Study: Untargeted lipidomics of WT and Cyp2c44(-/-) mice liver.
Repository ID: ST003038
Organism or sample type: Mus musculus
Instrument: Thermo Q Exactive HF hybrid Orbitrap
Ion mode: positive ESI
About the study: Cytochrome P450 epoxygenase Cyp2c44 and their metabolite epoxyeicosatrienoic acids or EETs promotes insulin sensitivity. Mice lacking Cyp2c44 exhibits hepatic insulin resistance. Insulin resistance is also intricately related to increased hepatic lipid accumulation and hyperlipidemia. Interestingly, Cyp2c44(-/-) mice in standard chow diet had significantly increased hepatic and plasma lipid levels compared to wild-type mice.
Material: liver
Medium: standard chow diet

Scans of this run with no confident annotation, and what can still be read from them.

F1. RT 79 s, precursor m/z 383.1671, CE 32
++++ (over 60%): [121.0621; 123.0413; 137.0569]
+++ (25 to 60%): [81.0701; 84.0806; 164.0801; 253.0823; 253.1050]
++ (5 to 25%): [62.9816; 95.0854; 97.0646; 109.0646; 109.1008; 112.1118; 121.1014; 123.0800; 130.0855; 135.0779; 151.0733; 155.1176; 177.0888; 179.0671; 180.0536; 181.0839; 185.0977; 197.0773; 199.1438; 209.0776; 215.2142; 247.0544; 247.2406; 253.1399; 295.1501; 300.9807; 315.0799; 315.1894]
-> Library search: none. No formula scored well. By mass alone: 112.1118 C7H14N+, 109.1008 C8H13+, 95.0854 C7H11+, 84.0806 C5H10N+, 81.0701 C6H9+. The spectrum may be mixed.

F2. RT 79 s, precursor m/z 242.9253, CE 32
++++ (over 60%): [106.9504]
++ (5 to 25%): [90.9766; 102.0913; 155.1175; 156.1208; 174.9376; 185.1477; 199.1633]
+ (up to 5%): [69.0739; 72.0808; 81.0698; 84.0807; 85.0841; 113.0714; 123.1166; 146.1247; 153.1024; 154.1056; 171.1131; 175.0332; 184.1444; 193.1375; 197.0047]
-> Reads as inorganic or metal-containing ion. Estimated probability 0.80.

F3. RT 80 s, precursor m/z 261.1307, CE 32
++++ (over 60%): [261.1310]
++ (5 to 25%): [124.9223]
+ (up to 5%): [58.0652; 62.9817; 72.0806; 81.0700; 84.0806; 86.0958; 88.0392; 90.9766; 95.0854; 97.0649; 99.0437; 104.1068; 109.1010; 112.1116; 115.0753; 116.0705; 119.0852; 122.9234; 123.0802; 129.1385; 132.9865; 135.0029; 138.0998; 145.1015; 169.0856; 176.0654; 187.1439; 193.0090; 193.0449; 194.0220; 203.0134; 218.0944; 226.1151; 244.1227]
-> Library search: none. No formula scored well. By mass alone: 145.1015 C11H13+, 129.1385 C7H17N2+, 119.0852 C9H11+, 116.0705 C5H10NO2+, 112.1116 C7H14N+, 109.1010 C8H13+, 104.1068 C5H14NO+, 95.0854 C7H11+, 88.0392 C3H6NO2+, 86.0958 C5H12N+, 84.0806 C5H10N+, 81.0700 C6H9+, 72.0806 C4H10N+, 58.0652 C3H8N+.
